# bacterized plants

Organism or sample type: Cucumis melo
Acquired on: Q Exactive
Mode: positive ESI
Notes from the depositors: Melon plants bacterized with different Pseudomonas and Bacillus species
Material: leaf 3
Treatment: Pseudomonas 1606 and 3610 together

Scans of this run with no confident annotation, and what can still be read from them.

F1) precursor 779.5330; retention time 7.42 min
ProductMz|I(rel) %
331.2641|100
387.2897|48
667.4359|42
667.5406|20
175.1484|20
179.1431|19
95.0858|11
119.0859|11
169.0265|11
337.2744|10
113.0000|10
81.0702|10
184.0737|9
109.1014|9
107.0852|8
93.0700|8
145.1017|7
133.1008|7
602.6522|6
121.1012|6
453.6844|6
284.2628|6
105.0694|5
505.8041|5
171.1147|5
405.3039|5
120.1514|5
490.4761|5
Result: Low-mass fragments fit 145.1017 C11H13+, 133.1008 C10H13+, 119.0859 C9H11+, 109.1014 C8H13+, 107.0852 C8H11+, 95.0858 C7H11+, 93.0700 C7H9+, 81.0702 C6H9+. No confident formula. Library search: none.

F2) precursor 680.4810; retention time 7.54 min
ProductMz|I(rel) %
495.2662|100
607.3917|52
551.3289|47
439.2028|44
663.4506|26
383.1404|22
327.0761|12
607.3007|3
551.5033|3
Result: [M+NH4]+ of C42H63O4P; best candidate, uncertain: Tris(2,4-di-tert-butylphenyl)phosphate, CC(C)(C)c1ccc(OP(=O)(Oc2ccc(C(C)(C)C)cc2C(C)(C)C)Oc2ccc(C(C)(C)C)cc2C(C)(C)C)c(C(C)(C)C)c1. Class: Organic phosphoric acids and derivatives.
Candidates for C42H63O4P [M+NH4]+, with the chance of each: Tris(2,4-di-tert-butylphenyl)phosphate, CC(C)(C)c1ccc(OP(=O)(Oc2ccc(C(C)(C)C)cc2C(C)(C)C)Oc2ccc(C(C)(C)C)cc2C(C)(C)C)c(C(C)(C)C)c1, p=0.67 | none of these, p=0.33

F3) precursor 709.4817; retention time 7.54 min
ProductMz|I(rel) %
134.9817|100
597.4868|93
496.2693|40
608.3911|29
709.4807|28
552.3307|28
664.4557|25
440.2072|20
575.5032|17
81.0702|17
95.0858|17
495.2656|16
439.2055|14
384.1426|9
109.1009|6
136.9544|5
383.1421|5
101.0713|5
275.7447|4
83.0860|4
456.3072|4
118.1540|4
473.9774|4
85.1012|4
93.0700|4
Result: C38H71NaO8P+; most likely C38H71O8P as [M+Na]+. No structure assigned.
